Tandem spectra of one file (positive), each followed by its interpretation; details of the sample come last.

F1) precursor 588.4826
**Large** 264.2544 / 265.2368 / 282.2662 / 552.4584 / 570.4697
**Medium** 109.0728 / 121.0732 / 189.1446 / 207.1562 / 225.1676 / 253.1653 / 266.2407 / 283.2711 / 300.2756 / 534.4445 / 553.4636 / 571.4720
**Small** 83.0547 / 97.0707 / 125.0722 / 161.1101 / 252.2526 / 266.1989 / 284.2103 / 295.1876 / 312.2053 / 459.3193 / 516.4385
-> Precursor loses H2O to 570.4697, 2 H2O to 552.4584. Formula: undetermined. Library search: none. Retention 351 s.

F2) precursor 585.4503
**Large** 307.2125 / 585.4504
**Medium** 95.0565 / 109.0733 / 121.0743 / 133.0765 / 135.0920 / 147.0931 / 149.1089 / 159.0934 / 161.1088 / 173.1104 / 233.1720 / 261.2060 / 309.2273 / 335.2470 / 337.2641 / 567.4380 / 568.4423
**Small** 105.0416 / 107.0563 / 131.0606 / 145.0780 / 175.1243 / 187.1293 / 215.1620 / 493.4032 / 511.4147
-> Precursor loses H2O to 567.4380. Fragments with one fitting formula: 135.0920 C8H11N2+, 133.0765 C8H9N2+, 131.0606 C8H7N2+. Formula: undetermined. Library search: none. Retention 406 s.

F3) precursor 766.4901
**Large** 250.2389 / 488.4388 / 506.4562 [C32H60NO3+] / 507.4545
**Medium** 251.2391 / 489.4467 [C36H57+] / 763.4983 / 764.5312
**Small** 95.0554 / 111.0525 / 133.9985 / 184.0521 / 256.2063 [C18H26N+] / 262.2021 [C13H28NO4+] / 278.2341 [C14H32NO4+] / 280.2130 [C13H30NO5+] / 458.4283 / 465.3235 [C27H45O6+] / 468.3119 / 470.4403 / 471.4331 / 490.4558 / 508.4766 / 670.4764 / 748.4791 [C38H71NO11P+ (H2O lost)] / 749.4948 / 763.5685 / 766.4855 [C38H73NO12P+ (precursor)]
-> Best ion formula, uncertain: C38H73NO12P+. (p = 0.72). Retention 380 s.

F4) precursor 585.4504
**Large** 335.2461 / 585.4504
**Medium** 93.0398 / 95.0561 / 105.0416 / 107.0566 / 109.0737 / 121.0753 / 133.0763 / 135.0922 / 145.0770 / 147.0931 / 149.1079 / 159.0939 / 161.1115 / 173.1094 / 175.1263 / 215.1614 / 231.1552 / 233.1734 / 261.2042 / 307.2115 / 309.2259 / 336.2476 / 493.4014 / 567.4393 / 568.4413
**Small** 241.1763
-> Precursor loses H2O to 567.4393. Fragments with one fitting formula: 133.0763 C8H9N2+, 121.0753 C7H9N2+. Formula: undetermined. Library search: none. Retention 382 s.

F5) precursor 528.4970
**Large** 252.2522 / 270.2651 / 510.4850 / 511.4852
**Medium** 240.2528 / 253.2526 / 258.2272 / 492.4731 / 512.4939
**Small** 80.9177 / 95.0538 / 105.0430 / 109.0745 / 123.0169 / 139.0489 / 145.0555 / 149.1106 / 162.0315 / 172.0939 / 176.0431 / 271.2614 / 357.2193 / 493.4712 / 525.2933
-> Precursor loses H2O to 510.4850, 2 H2O to 492.4731. Formula: undetermined. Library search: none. Retention 444 s.

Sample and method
Species: Trametes betulina
Instrument: impact HD
Setting: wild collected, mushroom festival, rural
Material: mushroom fruiting body tissue
Extract: methanol
Data set: Mount Pisgah Mushrooms 2019 Samples
Repository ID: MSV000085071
